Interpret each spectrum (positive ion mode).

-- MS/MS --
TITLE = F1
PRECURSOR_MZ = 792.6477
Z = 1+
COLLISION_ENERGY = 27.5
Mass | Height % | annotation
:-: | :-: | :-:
184.0741 | 100 | C5H15NO4P+
91.9536 | 10 | 
91.9480 | 6 | 
637.4346 | 4 | 
733.5747 | 4 | 
729.7842 | 4 | 
174.1180 | 4 | 
168.0776 | 3 | 
Call: Tentative composition C44H91NO8P+. This ion alone may not settle the call. Confidence 0.68. Retention 14.3 min.

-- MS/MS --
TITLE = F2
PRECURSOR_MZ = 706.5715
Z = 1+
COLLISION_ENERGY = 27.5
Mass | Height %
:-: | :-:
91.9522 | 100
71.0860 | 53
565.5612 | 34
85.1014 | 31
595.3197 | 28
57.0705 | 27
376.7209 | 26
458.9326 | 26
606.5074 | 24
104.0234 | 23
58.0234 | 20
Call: Ion formula C39H81NO7P+; adduct and structure open. This scan alone may not settle the call. Much of the strong signal is not assigned to this ion. Retention 14.9 min.

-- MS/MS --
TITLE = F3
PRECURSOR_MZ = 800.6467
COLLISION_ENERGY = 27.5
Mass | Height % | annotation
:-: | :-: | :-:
184.0739 | 100 | C5H15NO4P+
185.0773 | 5 | 
86.0967 | 3 | 
Call: Ion C46H91NO7P+, likely [M+H]+ of C46H90NO7P; structure open. This scan alone may not settle the call. Confidence 0.71. Retention 14.9 min.

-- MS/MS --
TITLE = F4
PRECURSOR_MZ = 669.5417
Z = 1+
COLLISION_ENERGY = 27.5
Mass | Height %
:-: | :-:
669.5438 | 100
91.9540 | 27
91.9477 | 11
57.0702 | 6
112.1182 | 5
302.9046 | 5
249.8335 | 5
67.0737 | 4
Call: Reads as inorganic or metal-containing ion. Confidence 0.65. Retention 15.0 min.

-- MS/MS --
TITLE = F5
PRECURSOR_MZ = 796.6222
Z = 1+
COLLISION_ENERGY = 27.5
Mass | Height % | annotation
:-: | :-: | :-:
184.0740 | 100 | 
71.0860 | 44 | C5H11+
91.9489 | 43 | 
91.9553 | 29 | 
57.0705 | 29 | C4H9+
85.1016 | 22 | C6H13+
263.9704 | 16 | 
276.7007 | 16 | 
122.9033 | 15 | 
356.9025 | 14 | 
334.0685 | 14 | 
102.0195 | 14 | C3H4NO3+
343.1478 | 13 | 
Call: Tentative composition C44H88NNaO7P+. This ion alone may not settle the call. Confidence 0.71. Retention 15.4 min.

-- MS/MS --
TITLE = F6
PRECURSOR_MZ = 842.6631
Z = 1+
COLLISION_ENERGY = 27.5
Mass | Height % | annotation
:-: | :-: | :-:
184.0739 | 100 | C5H15NO4P+
91.9515 | 13 | 
91.8382 | 4 | 
121.1844 | 4 | 
325.4207 | 4 | 
114.7058 | 4 | 
138.0683 | 4 | 
64.7486 | 4 | 
88.5853 | 4 | 
66.4163 | 3 | 
Call: Ion C48H93NO8P+, likely [M+H]+ of C48H92NO8P; structure open. Class: Glycerophospholipids. Confidence 0.92. Retention 15.6 min.

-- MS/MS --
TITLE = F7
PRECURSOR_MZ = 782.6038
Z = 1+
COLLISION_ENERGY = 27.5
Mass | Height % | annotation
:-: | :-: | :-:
184.0738 | 100 | 
739.5643 | 16 | C41H81NaO7P+
164.0098 | 15 | C2H8NNaO4P+
91.9494 | 14 | 
71.0861 | 13 | C5H11+
120.9669 | 11 | 
85.1020 | 10 | C6H13+
57.0705 | 10 | C4H9+
619.6009 | 9 | 
641.5887 | 8 | C41H78NaO3+
146.9822 | 7 | C2H5NaO4P+
409.1151 | 6 | 
86.0971 | 5 | C5H12N+
153.0053 | 5 | 
377.3177 | 5 | 
419.0378 | 5 | 
229.1443 | 5 | C12H21O4+
153.2002 | 4 | 
100.1122 | 4 | C6H14N+
109.0636 | 4 | C5H10NaO+
115.9795 | 4 | 
Call: Tentative composition C43H86NNaO7P+. Class: Glycerophospholipids. Confidence 0.76. Retention 16.5 min.

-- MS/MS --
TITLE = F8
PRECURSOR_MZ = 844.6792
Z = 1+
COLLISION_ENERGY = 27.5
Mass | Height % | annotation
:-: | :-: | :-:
184.0739 | 100 | C5H15NO4P+
467.0099 | 3 | 
Call: Ion C48H95NO8P+, likely [M+H]+ of C48H94NO8P; structure open. Class: Glycerophospholipids. Confidence 0.87. Retention 16.5 min.

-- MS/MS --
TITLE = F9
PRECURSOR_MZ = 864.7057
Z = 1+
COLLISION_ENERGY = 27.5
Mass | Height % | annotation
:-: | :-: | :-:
91.9531 | 100 | 
81.0702 | 87 | C6H9+
95.0859 | 74 | C7H11+
107.0859 | 46 | C8H11+
67.0546 | 45 | C5H7+
337.2748 | 44 | C21H37O3+
543.4407 | 42 | C35H59O4+
93.0703 | 40 | C7H9+
109.1014 | 37 | C8H13+
121.1016 | 36 | C9H13+
597.4824 | 34 | 
175.1494 | 32 | C13H19+
133.1020 | 32 | C10H13+
149.1330 | 32 | C11H17+
158.8055 | 31 | 
161.1336 | 29 | C12H17+
730.1541 | 28 | 
422.1904 | 27 | 
163.1487 | 26 | C12H19+
83.0859 | 26 | C6H11+
79.0550 | 25 | C6H7+
206.9103 | 24 | 
466.1027 | 24 | 
81.9937 | 23 | 
208.8506 | 23 | 
111.1177 | 21 | C8H15+
131.0869 | 21 | C10H11+
248.8335 | 21 | 
Call: Tentative composition C55H94NO6+. Confidence 0.63. Retention 18.2 min.

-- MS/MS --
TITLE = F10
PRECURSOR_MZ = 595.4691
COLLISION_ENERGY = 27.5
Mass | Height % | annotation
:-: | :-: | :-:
91.9494 | 100 | 
93.0702 | 63 | C7H9+
95.0859 | 61 | C7H11+
135.1172 | 42 | C10H15+
161.1340 | 37 | C12H17+
529.6110 | 33 | 
67.0546 | 32 | C5H7+
574.1824 | 31 | 
103.1353 | 29 | 
134.1122 | 28 | 
109.1021 | 27 | C8H13+
Call: Ion formula C39H63O4+; adduct and structure open. Class: Glycerolipids. This scan alone may not settle the call. Confidence 0.96. Retention 18.8 min.

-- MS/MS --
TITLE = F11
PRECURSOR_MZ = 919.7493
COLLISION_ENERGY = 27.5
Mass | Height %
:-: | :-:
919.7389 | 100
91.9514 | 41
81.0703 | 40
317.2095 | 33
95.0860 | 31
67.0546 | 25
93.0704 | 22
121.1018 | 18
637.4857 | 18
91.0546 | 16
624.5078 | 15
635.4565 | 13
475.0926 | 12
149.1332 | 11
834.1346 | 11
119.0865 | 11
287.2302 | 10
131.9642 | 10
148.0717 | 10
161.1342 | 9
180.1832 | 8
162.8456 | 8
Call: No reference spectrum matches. No formula scored well. Fragments with one fitting formula: 161.1342 C12H17+, 149.1332 C11H17+, 121.1018 C9H13+, 119.0865 C9H11+, 95.0860 C7H11+, 93.0704 C7H9+, 91.0546 C7H7+, 81.0703 C6H9+, 67.0546 C5H7+. Possible markers: 91.0546 (benzyl or tropylium). Retention 18.9 min.

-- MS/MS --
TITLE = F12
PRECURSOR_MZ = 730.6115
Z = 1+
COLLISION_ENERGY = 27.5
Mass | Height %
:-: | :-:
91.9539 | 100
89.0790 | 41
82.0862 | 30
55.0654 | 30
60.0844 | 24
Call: Tentative composition C42H85NO6P+. Much of the strong signal is not assigned to this ion. Retention 19.2 min.

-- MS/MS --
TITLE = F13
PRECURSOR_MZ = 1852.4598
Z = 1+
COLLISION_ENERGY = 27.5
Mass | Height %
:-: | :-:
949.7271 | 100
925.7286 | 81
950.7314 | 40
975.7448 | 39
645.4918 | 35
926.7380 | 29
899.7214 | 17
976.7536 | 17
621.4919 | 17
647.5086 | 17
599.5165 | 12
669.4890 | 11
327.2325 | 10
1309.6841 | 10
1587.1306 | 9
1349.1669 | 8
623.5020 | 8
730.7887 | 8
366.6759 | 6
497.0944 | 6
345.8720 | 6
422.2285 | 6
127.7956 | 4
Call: Tentative composition C120H196NaO12+. This ion alone may not settle the call. Much of the strong signal is not assigned to this ion. Retention 19.6 min.

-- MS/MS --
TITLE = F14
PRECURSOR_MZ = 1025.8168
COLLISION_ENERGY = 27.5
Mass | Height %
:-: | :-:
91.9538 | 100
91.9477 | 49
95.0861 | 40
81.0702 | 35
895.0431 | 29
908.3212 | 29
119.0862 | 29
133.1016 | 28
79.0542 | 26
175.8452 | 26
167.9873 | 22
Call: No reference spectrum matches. No formula scored well. Fragments with one fitting formula: 133.1016 C10H13+, 119.0862 C9H11+, 95.0861 C7H11+, 81.0702 C6H9+, 79.0542 C6H7+. Retention 19.9 min.

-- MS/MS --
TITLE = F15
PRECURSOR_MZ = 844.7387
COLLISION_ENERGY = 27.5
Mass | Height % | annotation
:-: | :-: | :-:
95.0857 | 100 | C7H11+
81.0701 | 84 | C6H9+
577.5159 | 77 | 
91.9489 | 67 | 
71.0859 | 61 | C5H11+
83.0859 | 57 | C6H11+
523.4703 | 55 | C33H63O4+
85.1015 | 53 | C6H13+
109.1021 | 48 | C8H13+
121.1017 | 48 | C9H13+
123.1175 | 45 | C9H15+
69.0703 | 41 | C5H9+
67.0546 | 38 | C5H7+
203.1799 | 38 | C15H23+
135.1175 | 37 | C10H15+
79.0546 | 36 | C6H7+
91.9551 | 34 | 
145.1013 | 31 | C11H13+
131.0865 | 29 | C10H11+
313.2746 | 28 | C19H37O3+
575.5054 | 27 | C37H67O4+
239.2383 | 26 | C16H31O+
455.2743 | 26 | 
545.4525 | 25 | 
771.9620 | 24 | 
547.4728 | 24 | C35H63O4+
93.0700 | 23 | C7H9+
599.5120 | 22 | 
Call: Ion formula C53H98NO6+; adduct and structure open. Class: Glycerolipids. This scan alone may not settle the call. Confidence 0.97. Retention 20.2 min.

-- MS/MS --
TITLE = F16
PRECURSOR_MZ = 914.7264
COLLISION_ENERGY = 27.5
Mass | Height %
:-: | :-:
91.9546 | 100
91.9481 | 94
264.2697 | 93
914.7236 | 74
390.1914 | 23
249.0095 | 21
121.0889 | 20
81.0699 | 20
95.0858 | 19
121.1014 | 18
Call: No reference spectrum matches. No formula scored well. Fragments with one fitting formula: 121.1014 C9H13+, 95.0858 C7H11+, 81.0699 C6H9+. The spectrum may be mixed. Retention 20.3 min.

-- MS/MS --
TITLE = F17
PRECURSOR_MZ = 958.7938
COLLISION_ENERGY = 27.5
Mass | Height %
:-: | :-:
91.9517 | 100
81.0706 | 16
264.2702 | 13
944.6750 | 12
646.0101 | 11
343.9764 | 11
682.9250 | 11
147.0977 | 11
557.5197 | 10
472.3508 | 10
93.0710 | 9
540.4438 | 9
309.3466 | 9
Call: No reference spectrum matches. No formula scored well. Fragments with one fitting formula: 93.0710 C7H9+, 81.0706 C6H9+. Retention 20.5 min.

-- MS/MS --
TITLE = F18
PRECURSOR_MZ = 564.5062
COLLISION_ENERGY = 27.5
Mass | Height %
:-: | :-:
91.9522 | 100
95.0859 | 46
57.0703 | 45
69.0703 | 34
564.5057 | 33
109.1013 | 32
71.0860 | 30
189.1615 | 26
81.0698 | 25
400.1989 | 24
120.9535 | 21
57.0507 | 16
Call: Tentative composition C36H67O4+. The selected precursor is its M+1 isotope peak. Confidence 0.88. Retention 20.7 min.

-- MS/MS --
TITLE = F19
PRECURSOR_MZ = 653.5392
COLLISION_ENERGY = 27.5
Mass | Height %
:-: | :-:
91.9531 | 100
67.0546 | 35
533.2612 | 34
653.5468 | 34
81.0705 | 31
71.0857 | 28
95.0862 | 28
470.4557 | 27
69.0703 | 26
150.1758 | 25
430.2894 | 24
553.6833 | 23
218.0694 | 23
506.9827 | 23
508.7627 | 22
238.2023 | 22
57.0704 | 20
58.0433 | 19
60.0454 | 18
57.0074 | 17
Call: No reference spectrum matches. No formula scored well. Fragments with one fitting formula: 95.0862 C7H11+, 81.0705 C6H9+, 71.0857 C5H11+, 69.0703 C5H9+, 67.0546 C5H7+, 60.0454 C2H6NO+, 57.0704 C4H9+. Retention 20.7 min.

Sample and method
Source: Mus musculus
Acquired on: Thermo Q Exactive Orbitrap
Study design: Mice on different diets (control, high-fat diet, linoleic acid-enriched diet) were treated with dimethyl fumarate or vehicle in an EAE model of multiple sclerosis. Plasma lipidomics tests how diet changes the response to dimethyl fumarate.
Material: blood plasma
Medium: control diet
Treatment: vehicle
Sample metadata: diet: ctrl
Title: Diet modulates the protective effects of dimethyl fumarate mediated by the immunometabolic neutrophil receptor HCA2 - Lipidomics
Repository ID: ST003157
